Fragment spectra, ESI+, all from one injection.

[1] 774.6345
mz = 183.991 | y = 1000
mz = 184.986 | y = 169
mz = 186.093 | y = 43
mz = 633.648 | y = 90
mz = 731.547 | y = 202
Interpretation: Best ion formula, uncertain: C44H89NO7P+. This scan alone may not settle the call. It comes off at 59.1 min.
Fragment ions: 183.991 C7H5O4P+•

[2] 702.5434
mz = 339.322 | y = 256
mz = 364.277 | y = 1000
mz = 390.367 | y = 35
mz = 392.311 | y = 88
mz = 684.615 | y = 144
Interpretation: C39H77NO7P+; most likely C39H76NO7P as [M+H]+. No structure assigned. Class: Glycerophospholipids. This scan alone may not settle the call. It comes off at 59.1 min.

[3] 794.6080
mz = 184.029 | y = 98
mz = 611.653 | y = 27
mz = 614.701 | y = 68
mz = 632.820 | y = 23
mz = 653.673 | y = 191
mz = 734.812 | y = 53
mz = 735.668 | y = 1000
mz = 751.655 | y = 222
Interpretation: Best ion formula, uncertain: C46H85NO7P+. This scan alone may not settle the call. Some main peaks are unassigned, so the spectrum may be mixed. It comes off at 59.2 min.

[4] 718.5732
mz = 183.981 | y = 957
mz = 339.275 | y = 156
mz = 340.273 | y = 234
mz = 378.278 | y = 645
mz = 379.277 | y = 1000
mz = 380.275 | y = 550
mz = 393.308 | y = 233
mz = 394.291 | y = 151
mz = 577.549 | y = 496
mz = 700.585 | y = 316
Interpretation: Best ion formula, uncertain: C40H81NO7P+. This scan alone may not settle the call. It comes off at 59.3 min.

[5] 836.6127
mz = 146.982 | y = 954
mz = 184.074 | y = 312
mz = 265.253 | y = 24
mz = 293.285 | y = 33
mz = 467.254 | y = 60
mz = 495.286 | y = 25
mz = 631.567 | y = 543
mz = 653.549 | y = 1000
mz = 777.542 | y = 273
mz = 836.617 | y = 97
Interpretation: C46H88NNaO8P+; most likely C46H88NO8P as [M+Na]+. No structure assigned. This scan alone may not settle the call. It comes off at 59.3 min.
Fragment ions: 836.617 C46H88NNaO8P+ precursor; 777.542 C43H79NaO8P+ (loss of C3H9N); 631.567 C41H75O4+; 467.254 C23H41NaO6P+; 146.982 C2H5NaO4P+

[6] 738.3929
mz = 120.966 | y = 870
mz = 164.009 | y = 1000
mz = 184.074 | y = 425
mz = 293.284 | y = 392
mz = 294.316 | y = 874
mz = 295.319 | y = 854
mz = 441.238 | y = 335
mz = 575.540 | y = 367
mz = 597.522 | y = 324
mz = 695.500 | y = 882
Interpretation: Formula: undetermined. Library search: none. It comes off at 59.4 min.

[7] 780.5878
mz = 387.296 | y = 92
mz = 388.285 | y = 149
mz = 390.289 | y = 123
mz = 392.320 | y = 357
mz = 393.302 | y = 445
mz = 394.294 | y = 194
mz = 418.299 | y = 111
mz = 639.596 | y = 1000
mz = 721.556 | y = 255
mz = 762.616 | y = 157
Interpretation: Best ion formula, uncertain: C45H83NO7P+. This scan alone may not settle the call. It comes off at 59.5 min.
Fragment ions: 721.556 C43H78O6P+ (loss of C2H5NO); 639.596 C43H77NO2+•; 393.302 C24H41O4+; 388.285 C24H38NO3+

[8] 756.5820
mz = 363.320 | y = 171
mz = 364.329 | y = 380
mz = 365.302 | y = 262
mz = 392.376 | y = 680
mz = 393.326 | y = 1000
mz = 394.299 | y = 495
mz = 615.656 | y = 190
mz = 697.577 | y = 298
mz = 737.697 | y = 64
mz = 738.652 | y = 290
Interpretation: Composition C43H81NO7P+; not identified further. The selected precursor is its M+2 isotope peak. It comes off at 59.5 min.

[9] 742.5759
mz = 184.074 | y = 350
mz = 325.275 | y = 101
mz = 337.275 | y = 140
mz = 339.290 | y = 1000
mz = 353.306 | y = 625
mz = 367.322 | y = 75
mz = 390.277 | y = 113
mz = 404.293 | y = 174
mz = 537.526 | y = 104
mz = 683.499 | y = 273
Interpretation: Best ion formula, uncertain: C42H81NO7P+. It comes off at 59.6 min.
Fragment ions: 683.499 C39H72O7P+ (loss of C3H9N); 537.526 C35H69O3+; 404.293 C21H43NO4P+; 390.277 C20H41NO4P+; 367.322 C23H43O3+; 353.306 C22H41O3+; 339.290 C21H39O3+; 337.275 C21H37O3+; 325.275 C20H37O3+; 184.074 C5H15NO4P+

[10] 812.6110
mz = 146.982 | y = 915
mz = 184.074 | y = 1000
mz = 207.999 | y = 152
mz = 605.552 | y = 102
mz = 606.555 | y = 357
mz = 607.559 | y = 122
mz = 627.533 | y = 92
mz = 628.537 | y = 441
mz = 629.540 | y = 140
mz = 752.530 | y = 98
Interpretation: Formula: undetermined. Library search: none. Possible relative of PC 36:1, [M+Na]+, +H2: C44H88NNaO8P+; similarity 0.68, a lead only. It comes off at 59.7 min.

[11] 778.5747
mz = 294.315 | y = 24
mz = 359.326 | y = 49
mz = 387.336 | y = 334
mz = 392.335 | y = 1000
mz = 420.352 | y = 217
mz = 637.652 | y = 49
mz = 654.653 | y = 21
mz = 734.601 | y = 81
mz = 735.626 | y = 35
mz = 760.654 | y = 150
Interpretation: Composition C45H81NO7P+; not identified further. This scan alone may not settle the call. It comes off at 59.7 min.

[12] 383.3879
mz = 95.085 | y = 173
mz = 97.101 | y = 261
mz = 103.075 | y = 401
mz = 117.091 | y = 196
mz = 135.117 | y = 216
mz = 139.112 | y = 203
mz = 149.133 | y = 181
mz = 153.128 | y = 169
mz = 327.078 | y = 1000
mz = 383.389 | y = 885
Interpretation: C25H51O2+; most likely C25H50O2 as [M+H]+. No structure assigned. It comes off at 59.7 min.
Candidates for C25H50O2 [M+H]+, with the chance of each: Methyl tetracosanoate, CCCCCCCCCCCCCCCCCCCCCCCC(=O)OC, p=38%; something else, p=62%
Fragment ions: 383.389 C25H51O2+ precursor; 153.128 C10H17O+; 149.133 C11H17+; 139.112 C9H15O+; 135.117 C10H15+; 117.091 C6H13O2+; 103.075 C5H11O2+; 97.101 C7H13+; 95.085 C7H11+

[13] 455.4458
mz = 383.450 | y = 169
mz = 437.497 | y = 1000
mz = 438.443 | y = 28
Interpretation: Best ion formula, uncertain: C29H59O3+. This scan alone may not settle the call. Some main peaks are unassigned, so the spectrum may be mixed. It comes off at 59.8 min.

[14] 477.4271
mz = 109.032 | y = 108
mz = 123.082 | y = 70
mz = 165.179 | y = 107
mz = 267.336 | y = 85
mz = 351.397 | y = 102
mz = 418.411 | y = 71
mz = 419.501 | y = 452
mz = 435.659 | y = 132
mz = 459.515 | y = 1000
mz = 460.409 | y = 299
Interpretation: Best ion formula, uncertain: C29H58NaO3+. Another ion of the same compound would help confirm this. It comes off at 59.9 min.

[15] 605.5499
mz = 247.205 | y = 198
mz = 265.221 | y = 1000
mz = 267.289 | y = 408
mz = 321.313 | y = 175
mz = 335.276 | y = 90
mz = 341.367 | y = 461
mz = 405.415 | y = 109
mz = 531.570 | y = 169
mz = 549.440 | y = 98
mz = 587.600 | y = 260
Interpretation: Best ion formula, uncertain: C39H73O4+. It comes off at 60.0 min.

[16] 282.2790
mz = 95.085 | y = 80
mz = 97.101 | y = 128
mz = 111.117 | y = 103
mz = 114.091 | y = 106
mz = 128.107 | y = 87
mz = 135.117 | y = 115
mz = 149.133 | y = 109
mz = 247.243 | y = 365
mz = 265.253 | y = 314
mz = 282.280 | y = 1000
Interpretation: Tentatively the lipid FA 18:1 amide (C18H35NO, [M+H]+). It comes off at 60.1 min.
Fragment ions: 282.280 C18H36NO+ precursor; 265.253 C18H33O+ (loss of NH3); 247.243 C18H31+ (loss of H2O + NH3); 149.133 C11H17+; 135.117 C10H15+; 128.107 C7H14NO+; 114.091 C6H12NO+; 111.117 C8H15+; 97.101 C7H13+; 95.085 C7H11+

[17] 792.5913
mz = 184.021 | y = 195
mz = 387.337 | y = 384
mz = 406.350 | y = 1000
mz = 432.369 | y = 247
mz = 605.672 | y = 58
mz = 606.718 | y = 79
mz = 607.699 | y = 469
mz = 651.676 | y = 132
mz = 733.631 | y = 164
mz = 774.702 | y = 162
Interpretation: Best ion formula, uncertain: C46H83NO7P+. This scan alone may not settle the call. It comes off at 60.2 min.

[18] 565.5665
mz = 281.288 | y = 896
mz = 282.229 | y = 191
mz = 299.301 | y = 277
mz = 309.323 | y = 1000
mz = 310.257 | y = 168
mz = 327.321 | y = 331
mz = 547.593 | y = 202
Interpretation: Composition C36H73N2O2+; not identified further. This scan alone may not settle the call. Some main peaks are unassigned, so the spectrum may be mixed. It comes off at 60.2 min.

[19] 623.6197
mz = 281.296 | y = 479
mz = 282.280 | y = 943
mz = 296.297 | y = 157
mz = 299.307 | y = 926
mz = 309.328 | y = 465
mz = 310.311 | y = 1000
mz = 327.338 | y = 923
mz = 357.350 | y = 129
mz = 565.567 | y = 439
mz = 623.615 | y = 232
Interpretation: Best ion formula, uncertain: C38H79N4O2+. This scan alone may not settle the call. It comes off at 60.2 min.
Candidates for C38H78N4O2 [M+H]+, with the chance of each: CCCCCCCCCCCCCCCC(=O)NCCNCCNCCNC(=O)CCCCCCCCCCCCCCC, p=27%; something else, p=73%
Fragment ions: 623.615 C38H79N4O2+ precursor; 565.567 C36H73N2O2+ (loss of C2H6N2); 327.338 C20H43N2O+; 310.311 C20H40NO+; 309.328 C20H41N2+; 299.307 C18H39N2O+; 282.280 C18H36NO+; 281.296 C18H37N2+

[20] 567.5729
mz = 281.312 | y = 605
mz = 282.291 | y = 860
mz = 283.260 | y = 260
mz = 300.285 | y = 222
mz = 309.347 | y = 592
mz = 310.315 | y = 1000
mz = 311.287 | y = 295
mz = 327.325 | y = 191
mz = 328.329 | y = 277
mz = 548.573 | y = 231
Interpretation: Best ion formula, uncertain: C36H73N2O2+. The selected precursor is its M+2 isotope peak. It comes off at 60.3 min.

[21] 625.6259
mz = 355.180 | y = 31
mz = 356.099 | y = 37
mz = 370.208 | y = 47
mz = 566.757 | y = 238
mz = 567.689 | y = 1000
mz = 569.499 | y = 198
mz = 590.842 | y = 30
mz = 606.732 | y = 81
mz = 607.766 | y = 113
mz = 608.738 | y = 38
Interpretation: Likely inorganic or metal-containing ion. This scan alone may not settle the call. It comes off at 60.4 min.

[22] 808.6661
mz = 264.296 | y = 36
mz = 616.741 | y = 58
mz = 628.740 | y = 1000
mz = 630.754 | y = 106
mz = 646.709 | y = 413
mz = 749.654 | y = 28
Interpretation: Composition C48H90NO8+; not identified further. This scan alone may not settle the call. Some main peaks are unassigned, so the spectrum may be mixed. It comes off at 60.4 min.

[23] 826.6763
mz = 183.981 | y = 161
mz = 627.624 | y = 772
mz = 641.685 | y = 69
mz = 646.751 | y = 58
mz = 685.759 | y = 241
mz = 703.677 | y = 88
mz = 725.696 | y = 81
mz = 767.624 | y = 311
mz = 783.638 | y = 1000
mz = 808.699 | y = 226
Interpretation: Best ion formula, uncertain: C48H92NO9+. This scan alone may not settle the call. It comes off at 60.5 min.

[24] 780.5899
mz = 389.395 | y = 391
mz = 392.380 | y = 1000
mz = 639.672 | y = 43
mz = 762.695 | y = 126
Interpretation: Best ion formula, uncertain: C45H83NO7P+. Some main peaks are unassigned, so the spectrum may be mixed. It comes off at 60.5 min.

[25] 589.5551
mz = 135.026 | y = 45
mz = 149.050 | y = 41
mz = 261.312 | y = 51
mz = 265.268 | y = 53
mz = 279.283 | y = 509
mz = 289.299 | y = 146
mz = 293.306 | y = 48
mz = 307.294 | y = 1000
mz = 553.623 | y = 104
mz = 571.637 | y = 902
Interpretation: Composition C39H73O3+; not identified further. This scan alone may not settle the call. Some main peaks are unassigned, so the spectrum may be mixed. It comes off at 60.6 min.

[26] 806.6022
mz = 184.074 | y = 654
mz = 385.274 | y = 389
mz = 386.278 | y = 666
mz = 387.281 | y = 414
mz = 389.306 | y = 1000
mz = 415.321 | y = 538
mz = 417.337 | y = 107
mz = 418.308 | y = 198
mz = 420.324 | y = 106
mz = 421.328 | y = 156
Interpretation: Best ion formula, uncertain: C47H85NO7P+. It comes off at 60.6 min.
Fragment ions: 420.324 C22H47NO4P+; 418.308 C22H45NO4P+; 417.337 C27H45O3+; 415.321 C27H43O3+; 389.306 C25H41O3+; 385.274 C25H37O3+; 184.074 C5H15NO4P+

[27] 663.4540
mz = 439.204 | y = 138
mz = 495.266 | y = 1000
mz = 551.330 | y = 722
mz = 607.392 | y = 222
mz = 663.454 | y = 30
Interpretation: [M+H]+ of C42H63O4P; probably Tris(2,4-di-tert-butylphenyl)phosphate, CC(C)(C)c1ccc(OP(=O)(Oc2ccc(C(C)(C)C)cc2C(C)(C)C)Oc2ccc(C(C)(C)C)cc2C(C)(C)C)c(C(C)(C)C)c1 or a near isomer. Class: Organic phosphoric acids and derivatives. It comes off at 60.8 min.
Candidates for C42H63O4P [M+H]+, with the chance of each: Tris(2,4-di-tert-butylphenyl)phosphate, CC(C)(C)c1ccc(OP(=O)(Oc2ccc(C(C)(C)C)cc2C(C)(C)C)Oc2ccc(C(C)(C)C)cc2C(C)(C)C)c(C(C)(C)C)c1, p=40%; tris(3,5-ditert-butylphenyl) phosphate, CC(C)(C)c1cc(OP(=O)(Oc2cc(C(C)(C)C)cc(C(C)(C)C)c2)Oc2cc(C(C)(C)C)cc(C(C)(C)C)c2)cc(C(C)(C)C)c1, p=4%; something else, p=56%
Fragment ions: 663.454 C42H64O4P+ precursor; 607.392 C38H56O4P+ (loss of C4H8); 551.330 C34H48O4P+; 495.266 C30H40O4P+; 439.204 C26H32O4P+

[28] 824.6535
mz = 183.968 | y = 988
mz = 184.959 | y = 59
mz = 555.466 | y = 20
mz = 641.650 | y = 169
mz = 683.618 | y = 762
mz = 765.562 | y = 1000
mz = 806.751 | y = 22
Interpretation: Best ion formula, uncertain: C48H91NO7P+. This scan alone may not settle the call. It comes off at 60.8 min.

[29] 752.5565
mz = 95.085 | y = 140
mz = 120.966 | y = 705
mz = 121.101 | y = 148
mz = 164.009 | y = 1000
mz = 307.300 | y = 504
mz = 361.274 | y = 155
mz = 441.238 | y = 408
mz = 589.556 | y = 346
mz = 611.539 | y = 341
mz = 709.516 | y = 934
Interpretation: Precursor loses C2H8NO4P to 611.539. By mass alone: 121.101 C9H13+, 95.085 C7H11+. Formula: undetermined. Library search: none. It comes off at 61.0 min.

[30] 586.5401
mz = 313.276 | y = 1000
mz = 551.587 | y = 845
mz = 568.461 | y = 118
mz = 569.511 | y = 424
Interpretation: Best ion formula, uncertain: C35H72NO5+. It comes off at 61.0 min.

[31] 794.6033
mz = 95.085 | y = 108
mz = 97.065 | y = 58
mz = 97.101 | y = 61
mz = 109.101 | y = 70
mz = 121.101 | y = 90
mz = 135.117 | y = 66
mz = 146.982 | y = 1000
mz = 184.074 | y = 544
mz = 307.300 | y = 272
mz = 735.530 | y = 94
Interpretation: Tentatively the lipid PC O-36:2 (C44H86NO7P, [M+Na]+). It comes off at 61.1 min.
Fragment ions: 735.530 C41H77NaO7P+ (loss of C3H9N); 307.300 C21H39O+; 146.982 C2H5NaO4P+; 135.117 C10H15+; 121.101 C9H13+; 109.101 C8H13+; 97.101 C7H13+; 97.065 C6H9O+; 95.085 C7H11+

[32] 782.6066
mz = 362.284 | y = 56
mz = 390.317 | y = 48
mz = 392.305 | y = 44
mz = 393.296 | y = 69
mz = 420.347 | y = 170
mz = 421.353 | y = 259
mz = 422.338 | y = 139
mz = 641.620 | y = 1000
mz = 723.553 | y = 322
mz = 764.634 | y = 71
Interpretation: Best ion formula, uncertain: C45H85NO7P+. It comes off at 61.1 min.

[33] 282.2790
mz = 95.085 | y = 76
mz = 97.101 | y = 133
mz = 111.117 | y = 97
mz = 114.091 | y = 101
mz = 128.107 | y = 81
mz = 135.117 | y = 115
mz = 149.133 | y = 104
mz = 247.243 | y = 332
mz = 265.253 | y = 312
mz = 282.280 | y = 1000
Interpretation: Tentatively the lipid FA 18:1 amide (C18H35NO, [M+H]+). It comes off at 61.1 min.
Fragment ions: 282.280 C18H36NO+ precursor; 265.253 C18H33O+ (loss of NH3); 247.243 C18H31+ (loss of H2O + NH3); 149.133 C11H17+; 135.117 C10H15+; 128.107 C7H14NO+; 114.091 C6H12NO+; 111.117 C8H15+; 97.101 C7H13+; 95.085 C7H11+

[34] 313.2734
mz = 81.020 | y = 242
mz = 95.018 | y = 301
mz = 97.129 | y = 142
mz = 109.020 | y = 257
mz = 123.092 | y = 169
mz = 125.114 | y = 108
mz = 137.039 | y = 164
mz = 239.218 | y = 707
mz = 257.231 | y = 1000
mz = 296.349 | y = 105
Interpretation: Composition C19H37O3+; not identified further. This scan alone may not settle the call. Some main peaks are unassigned, so the spectrum may be mixed. It comes off at 61.1 min.

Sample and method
Organism or sample type: Homo sapiens
Acquired on: LTQ Orbitrap Velos
Material: Calu-3 2B4 cells
Treatment: mock infection
Time: 7 hours
Method: lipidomics, positive mode
Title: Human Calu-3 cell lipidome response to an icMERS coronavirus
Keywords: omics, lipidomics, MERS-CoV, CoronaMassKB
